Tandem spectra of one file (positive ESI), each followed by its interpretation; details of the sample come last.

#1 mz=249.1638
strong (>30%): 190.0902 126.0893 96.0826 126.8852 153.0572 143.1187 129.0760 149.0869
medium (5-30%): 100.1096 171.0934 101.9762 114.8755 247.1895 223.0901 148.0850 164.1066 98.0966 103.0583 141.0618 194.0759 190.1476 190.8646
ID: Ion formula probably C11H25N2O2S+. This scan alone may not settle the call. Some main peaks are unassigned, so the spectrum may be mixed. Retention 3.2 min.

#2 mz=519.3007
strong (>30%): 271.1461 207.1450 273.1419 256.1284 339.4202
medium (5-30%): 187.9857 [C6H6NO2S2+] 271.1873 274.3413 151.0937 167.0074 308.9543 240.2607 186.0885 208.1524 419.1208 508.3311 356.7712 272.1523 268.3320 335.1109 [C11H24N2NaO4S2+] 360.9411 402.8213
ID: [2M+Na]+ of C11H24N2O2S, probably 1-(6-methylsulfinylhexyl)-3-propan-2-ylurea, CC(C)NC(=O)NCCCCCC[S+](C)[O-]. Another ion of the same compound would help confirm this. (p = 0.78). Retention 3.2 min.

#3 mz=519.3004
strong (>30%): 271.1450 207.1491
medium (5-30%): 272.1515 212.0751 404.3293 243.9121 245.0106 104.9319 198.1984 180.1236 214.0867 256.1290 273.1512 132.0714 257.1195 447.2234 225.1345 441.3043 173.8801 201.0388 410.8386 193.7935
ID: Ion formula probably C22H48N4NaO4S2+. Another ion of the same compound would help confirm this. Retention 3.2 min.

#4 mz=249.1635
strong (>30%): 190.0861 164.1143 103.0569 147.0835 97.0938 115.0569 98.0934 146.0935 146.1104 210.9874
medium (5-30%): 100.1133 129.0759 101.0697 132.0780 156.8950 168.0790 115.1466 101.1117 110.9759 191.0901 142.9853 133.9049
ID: Ion formula probably C11H25N2O2S+. Some main peaks are unassigned, so the spectrum may be mixed. Retention 3.3 min.

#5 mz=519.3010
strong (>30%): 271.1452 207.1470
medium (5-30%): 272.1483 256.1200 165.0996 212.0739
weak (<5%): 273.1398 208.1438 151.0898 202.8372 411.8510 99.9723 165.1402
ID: Ion formula probably C22H48N4NaO4S2+. Another ion of the same compound would help confirm this. Retention 3.3 min.

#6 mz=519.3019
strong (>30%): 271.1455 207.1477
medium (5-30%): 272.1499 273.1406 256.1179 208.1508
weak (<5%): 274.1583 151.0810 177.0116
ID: [2M+Na]+ of C11H24N2O2S, probably 1-(6-methylsulfinylhexyl)-3-propan-2-ylurea, CC(C)NC(=O)NCCCCCC[S+](C)[O-]. Another ion of the same compound would help confirm this. (p = 0.77). Retention 3.3 min.

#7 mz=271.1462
strong (>30%): 207.1470 [C10H20N2NaO+ (loss of CH4OS)] 165.1003 [C7H14N2NaO+] 151.0823 137.0694 256.1210 271.1480 [C11H24N2NaO2S+ (precursor)] 239.1204 [C10H20N2NaOS+ (loss of CH4O)] 175.1101 208.1465 217.8475 220.0208
medium (5-30%): 120.9523 180.1178 121.0968 [C4H13N2O2+] 152.1007 166.1026 125.1090 [C7H13N2+] 177.0380 122.0602 [C7H8NO+] 212.0728 [C8H15NNaO2S+ (loss of C3H9N)] 194.1284 142.1179
ID: Ion formula probably C11H24N2NaO2S+. Another ion of the same compound would help confirm this. (p = 0.71). Retention 3.4 min.

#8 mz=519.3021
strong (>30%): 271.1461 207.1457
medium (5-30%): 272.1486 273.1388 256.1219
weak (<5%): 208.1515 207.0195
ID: [2M+Na]+ of C11H24N2O2S, probably 1-(6-methylsulfinylhexyl)-3-propan-2-ylurea, CC(C)NC(=O)NCCCCCC[S+](C)[O-]. Another ion of the same compound would help confirm this. (p = 0.76). Retention 3.4 min.

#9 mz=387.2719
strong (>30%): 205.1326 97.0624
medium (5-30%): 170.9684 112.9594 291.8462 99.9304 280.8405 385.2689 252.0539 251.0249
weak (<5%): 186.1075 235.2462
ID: The ion is C20H36N4NaO2+. This scan alone may not settle the call. Some main peaks are unassigned, so the spectrum may be mixed. Retention 3.8 min.

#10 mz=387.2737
strong (>30%): 205.1303 [C10H18N2NaO+] 178.1164 206.1331 267.1306 300.8988 162.0677 [C8H8N3O+] 221.9414 199.0850 288.2232 302.1395
medium (5-30%): 247.0990 226.0640 284.1492 110.0948 [C5H13NNa+] 168.9189 249.7215 205.1713 [C13H21N2+]
ID: The ion is C20H36N4NaO2+. This scan alone may not settle the call. (p = 0.95). Retention 3.9 min.

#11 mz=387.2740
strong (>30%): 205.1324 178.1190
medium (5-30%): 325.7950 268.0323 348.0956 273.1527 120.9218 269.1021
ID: The ion is C20H36N4NaO2+. This scan alone may not settle the call. (p = 0.96). Retention 4.0 min.

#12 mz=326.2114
strong (>30%): 167.0873 [C13H11+]
medium (5-30%): 152.0651 168.0888 165.0711 [C13H9+] 326.2133 [C21H28NO2+ (precursor)] 166.0730 130.1274 116.1141 144.1636 132.1376 [C7H18NO+] 130.0162 160.9421 253.1207 [C17H17O2+ (loss of C4H11N)] 222.0066 255.0746 198.9642
weak (<5%): 270.2724 135.8792
ID: The ion is C21H28NO2+. Likely class: Benzene and substituted derivatives. This scan alone may not settle the call. (p = 0.93). Retention 4.4 min.

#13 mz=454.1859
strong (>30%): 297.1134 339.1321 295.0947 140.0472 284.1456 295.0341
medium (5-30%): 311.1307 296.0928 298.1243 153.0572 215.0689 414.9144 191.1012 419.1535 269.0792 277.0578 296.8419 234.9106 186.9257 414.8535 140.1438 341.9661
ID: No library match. No formula scored well. Losses from the precursor: H2O + NH3 to 419.1535. Fragments with one fitting formula: 140.1438 C9H18N+. Retention 4.5 min.

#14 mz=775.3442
strong (>30%): 388.1772 [C21H26NO6+] 389.1788
medium (5-30%): 128.0720 [C6H10NO2+ (piece *N1CCC(C(=O)O)CC1)] 232.1005 259.0996 231.1089 170.0841 128.0899 191.0722 [C11H11O3+] 361.1912 [C23H25N2O2+] 175.0789 130.0870 [C6H12NO2+ (piece *N1CCC(C(=O)O)CC1)] 142.0898 109.9383 326.0935 387.3467 390.1832 171.0728 190.0656 [C14H8N+] 294.1395 432.1622 112.0772 [C6H10NO+]
ID: [2M+H]+ of C21H25NO6, probably CCCc1cc(=O)oc2cc(C)cc(OCC(=O)N3CCC(C(=O)O)CC3)c12. Another ion of the same compound would help confirm this. (p = 0.75). Retention 4.6 min.

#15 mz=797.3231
strong (>30%): 410.1593
medium (5-30%): 411.1617 444.1417 364.4136 412.1757 166.0112 [C5H5NNaO4+] 448.1158 567.9703 404.7016 426.1070 414.1694 467.0909 410.0523 130.9462 519.1222 565.7621 381.0349 531.0985 586.0941 [C28H21NNaO12+] 370.1655 410.2498 413.2673
ID: [2M+Na]+ of C21H25NO6, probably CCCc1cc(=O)oc2cc(C)cc(OCC(=O)N3CCC(C(=O)O)CC3)c12. Likely class: Coumarins and derivatives. Another ion of the same compound would help confirm this. (p = 0.87). Retention 4.6 min.

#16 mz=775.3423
strong (>30%): 388.1758 [C21H26NO6+]
medium (5-30%): 389.1792 231.1017 [C14H15O3+ (piece *COc1cc(C)cc2oc(=O)cc(CCC)c12)] 128.0721 [C6H10NO2+ (piece *N1CCC(C(=O)O)CC1)] 130.0878 [C6H12NO2+ (piece *N1CCC(C(=O)O)CC1)] 171.0901
weak (<5%): 390.1837 259.0996 170.0818 [C8H12NO3+ (piece *CC(=O)N1CCC(C(=O)O)CC1)] 96.0807 203.1066 360.1835 346.1345 142.0848 217.0495 175.1118
ID: [2M+H]+ of C21H25NO6, probably CCCc1cc(=O)oc2cc(C)cc(OCC(=O)N3CCC(C(=O)O)CC3)c12. Likely class: Coumarins and derivatives. Another ion of the same compound would help confirm this. (p = 0.81). Retention 4.6 min.

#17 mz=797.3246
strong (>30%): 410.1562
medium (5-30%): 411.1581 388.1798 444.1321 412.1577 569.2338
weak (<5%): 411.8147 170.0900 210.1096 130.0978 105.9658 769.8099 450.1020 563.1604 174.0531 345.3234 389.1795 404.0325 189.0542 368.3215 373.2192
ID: [2M+Na]+ of C21H25NO6, probably CCCc1cc(=O)oc2cc(C)cc(OCC(=O)N3CCC(C(=O)O)CC3)c12. Likely class: Coumarins and derivatives. Another ion of the same compound would help confirm this. (p = 0.85). Retention 4.7 min.

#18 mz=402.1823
strong (>30%): 273.1026 [C18H13N2O+ (piece *C1Cc2c([nH]c3ccccc23)C2c3ccccc3C(=O)N12)]
medium (5-30%): 274.1074 245.1100 [C17H13N2+] 271.0850 [C18H11N2O+] 272.0951 246.1057 [C16H12N3+] 257.1035 255.0887 218.0906 [C11H12N3O2+] 256.0975 [C15H14NO3+] 132.0460 [C8H6NO+] 226.9834 162.1106 275.1067
weak (<5%): 232.0671 203.0810 [C11H11N2O2+] 151.9340 175.0760 [C11H11O2+] 188.9885 170.0510 246.1330 169.0455
ID: [M+H]+ of C24H23N3O3, probably O=C(NCC1CCCO1)C1Cc2c([nH]c3ccccc23)C2c3ccccc3C(=O)N12. Likely class: Indoles and derivatives. (p = 0.72). Retention 4.7 min.
Candidates for C24H23N3O3 [M+H]+, with the chance of each: O=C(NCC1CCCO1)C1Cc2c([nH]c3ccccc23)C2c3ccccc3C(=O)N12 0.72; none of these 0.28

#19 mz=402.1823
strong (>30%): 273.1026 [C18H13N2O+]
medium (5-30%): 271.0881 [C18H11N2O+] 274.1068 272.0905 245.1073 [C17H13N2+] 255.0904 [C18H11N2+] 256.0998 257.1053 246.1135 246.0882 [C12H12N3O3+]
weak (<5%): 275.1088 217.0854 [C13H13O3+] 218.0978 [C16H12N+] 243.0940 230.0873 259.0889
ID: Tentatively O=C(NCC1CCCO1)C1Cc2c([nH]c3ccccc23)C2c3ccccc3C(=O)N12 (C24H23N3O3, [M+H]+). (p = 0.63). Retention 4.7 min.
Candidates for C24H23N3O3 [M+H]+, with the chance of each: O=C(NCC1CCCO1)C1Cc2c([nH]c3ccccc23)C2c3ccccc3C(=O)N12 0.63; none of these 0.37

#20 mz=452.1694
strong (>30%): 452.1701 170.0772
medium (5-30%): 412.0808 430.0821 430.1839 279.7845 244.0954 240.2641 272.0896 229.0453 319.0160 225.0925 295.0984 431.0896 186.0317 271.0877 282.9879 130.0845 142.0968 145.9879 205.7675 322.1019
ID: Ion formula probably C23H27NNaO7+. Another ion of the same compound would help confirm this. Retention 4.7 min.

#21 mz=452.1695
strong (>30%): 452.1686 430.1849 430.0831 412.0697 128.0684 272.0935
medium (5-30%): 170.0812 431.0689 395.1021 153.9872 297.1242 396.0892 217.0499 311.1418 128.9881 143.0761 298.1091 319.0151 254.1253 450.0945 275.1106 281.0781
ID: Ion formula probably C23H27NNaO7+. Another ion of the same compound would help confirm this. Retention 4.7 min.

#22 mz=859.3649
strong (>30%): 430.1876 [C23H28NO7+] 170.0819 [C8H12NO3+]
medium (5-30%): 431.1904 374.1225 128.0723 [C6H10NO2+] 375.1261 245.0448 [C13H9O5+]
weak (<5%): 432.1894 [C19H30NO10+] 130.0859 142.0855 301.1069 273.1119
ID: Tentatively Cc1c(C)c2c(OCC(=O)N3CCCC3C(=O)O)cc3c(c2oc1=O)CCC(C)(C)O3 or a related isomer (C23H27NO7, [2M+H]+). Another ion of the same compound would help confirm this. (p = 0.64). Retention 4.8 min.

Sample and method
Mass spectrometer: maXis
Run type: standard
Method: Bruker maXis qTOF, positive ESI, C18 reversed phase LC-MS/MS
Material: natural product library compound MLS001141389
Dataset: NIH Natural Products Library
